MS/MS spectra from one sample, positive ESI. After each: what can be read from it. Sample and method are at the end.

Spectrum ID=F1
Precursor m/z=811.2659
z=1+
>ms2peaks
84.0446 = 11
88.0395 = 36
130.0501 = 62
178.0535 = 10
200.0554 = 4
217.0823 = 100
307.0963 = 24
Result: Fragments with one fitting formula: 130.0501 C5H8NO3+, 88.0395 C3H6NO2+, 84.0446 C4H6NO+. RT 0.9 min.

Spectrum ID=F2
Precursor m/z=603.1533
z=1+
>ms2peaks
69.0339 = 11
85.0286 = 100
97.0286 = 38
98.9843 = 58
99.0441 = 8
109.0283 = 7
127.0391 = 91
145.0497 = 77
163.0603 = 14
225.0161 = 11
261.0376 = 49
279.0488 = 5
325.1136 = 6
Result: Fragments with one fitting formula: 163.0603 C6H11O5+, 145.0497 C6H9O4+, 127.0391 C6H7O3+, 109.0283 C6H5O2+, 99.0441 C5H7O2+, 97.0286 C5H5O2+, 85.0286 C4H5O2+, 69.0339 C4H5O+. Tentative formulas, best first: C23H32NaO17+ 0.18; C18H36O20P+ 0.14. RT 0.8 min.

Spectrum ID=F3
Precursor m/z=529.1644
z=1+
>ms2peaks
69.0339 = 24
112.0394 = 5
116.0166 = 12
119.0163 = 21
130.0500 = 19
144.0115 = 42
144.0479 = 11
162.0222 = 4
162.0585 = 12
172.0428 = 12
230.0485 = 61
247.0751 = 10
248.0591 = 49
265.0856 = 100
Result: [2M+H]+ of C9H16N2O5S; probably CC(CSCC(N)C(=O)NCC(=O)O)C(=O)O or a near isomer. Class: Carboxylic acids and derivatives. Another ion of the same compound would help confirm this. RT 0.9 min.

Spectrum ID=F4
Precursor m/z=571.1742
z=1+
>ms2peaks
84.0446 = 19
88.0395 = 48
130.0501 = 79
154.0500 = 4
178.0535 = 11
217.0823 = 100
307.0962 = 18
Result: Fragments with one fitting formula: 130.0501 C5H8NO3+, 88.0395 C3H6NO2+, 84.0446 C4H6NO+. Often a marker: 84.0446 (glutamate or glutamine fragment); isomers are possible. RT 0.9 min.

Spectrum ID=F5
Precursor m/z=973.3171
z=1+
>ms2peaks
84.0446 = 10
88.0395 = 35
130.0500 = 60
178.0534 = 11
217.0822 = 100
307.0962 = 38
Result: Fragments with one fitting formula: 130.0500 C5H8NO3+, 88.0395 C3H6NO2+, 84.0446 C4H6NO+. RT 0.9 min.

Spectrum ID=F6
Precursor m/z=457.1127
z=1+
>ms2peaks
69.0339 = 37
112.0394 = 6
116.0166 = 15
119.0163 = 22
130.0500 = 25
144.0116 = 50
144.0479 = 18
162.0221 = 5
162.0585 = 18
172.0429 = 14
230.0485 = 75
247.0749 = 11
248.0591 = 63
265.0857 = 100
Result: Tentative formulas, best first: C15H25N2O12S+ 0.81. If right, neutral C15H24N2O12S, [M+H]+. Assuming C15H25N2O12S+: assigned ions: 265.0857 C9H17N2O5S+, 230.0485 C9H12NO4S+. RT 0.9 min.

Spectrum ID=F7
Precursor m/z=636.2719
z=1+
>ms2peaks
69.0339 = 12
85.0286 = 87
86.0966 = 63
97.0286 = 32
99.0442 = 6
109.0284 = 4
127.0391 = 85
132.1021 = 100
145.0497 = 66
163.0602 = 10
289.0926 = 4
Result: Ion formula probably C24H46NO18+. Another ion of the same compound would help confirm this. RT 0.9 min.

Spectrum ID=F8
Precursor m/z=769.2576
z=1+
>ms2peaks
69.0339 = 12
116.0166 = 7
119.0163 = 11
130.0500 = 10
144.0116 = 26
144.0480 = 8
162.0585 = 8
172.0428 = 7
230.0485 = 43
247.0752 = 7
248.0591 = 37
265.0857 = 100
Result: Fragments with one fitting formula: 130.0500 C5H8NO3+, 69.0339 C4H5O+. RT 0.9 min.

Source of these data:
Instrument: Q Exactive
Material: Onions
Extract: methanol-water 1:1
Method: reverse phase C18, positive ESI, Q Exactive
Study: Burger ingredients common human diet
Repository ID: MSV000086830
